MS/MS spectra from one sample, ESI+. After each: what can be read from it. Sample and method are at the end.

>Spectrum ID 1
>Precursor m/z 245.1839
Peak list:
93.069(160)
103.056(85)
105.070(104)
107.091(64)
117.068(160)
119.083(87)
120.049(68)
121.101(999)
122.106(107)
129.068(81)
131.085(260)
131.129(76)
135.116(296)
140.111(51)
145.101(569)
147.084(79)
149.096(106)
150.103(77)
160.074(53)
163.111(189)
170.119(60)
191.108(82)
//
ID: No formula scored well. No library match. Observed at 174 s.

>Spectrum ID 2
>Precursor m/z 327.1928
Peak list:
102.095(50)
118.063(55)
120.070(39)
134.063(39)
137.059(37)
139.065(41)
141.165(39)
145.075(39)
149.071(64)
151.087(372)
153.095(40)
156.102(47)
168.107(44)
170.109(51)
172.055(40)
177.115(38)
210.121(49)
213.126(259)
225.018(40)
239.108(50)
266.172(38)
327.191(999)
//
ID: Low-mass fragments fit 156.102 C8H14NO2+. No formula scored well. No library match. Observed at 59 s.

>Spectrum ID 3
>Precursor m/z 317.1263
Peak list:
84.081(70) (C5H10N+)
95.053(65)
105.031(99) (C5H6NaO+)
132.077(90)
134.059(183) (C8H8NO+)
135.046(69)
145.053(65)
147.063(77)
148.074(999) (C9H10NO+)
149.059(98) (C9H9O2+)
149.083(97)
150.096(69)
164.080(66)
166.084(217)
176.068(77) (C8H11NNaO2+)
194.080(345) (C11H11N2Na+•)
227.116(63)
229.040(65)
240.113(74)
241.098(104)
264.811(80)
293.207(71)
//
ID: Tentative composition C18H18N2NaO2+. Another ion of the same compound would help confirm this. Observed at 234 s.

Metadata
Organism or sample type: Mus musculus
Acquired on: impact
Study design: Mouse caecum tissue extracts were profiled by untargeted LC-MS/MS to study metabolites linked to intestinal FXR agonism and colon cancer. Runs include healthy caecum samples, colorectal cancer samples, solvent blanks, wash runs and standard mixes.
Run details: health: healthy; material: caecum tissue; extract: methanol-water (1:1); method: C18 RP-UHPLC, Bruker Maxis Impact, positive ESI
Title: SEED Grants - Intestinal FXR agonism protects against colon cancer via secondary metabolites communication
Keywords: SEED Grants, Mouse, GNPS, Metabolomics
MassIVE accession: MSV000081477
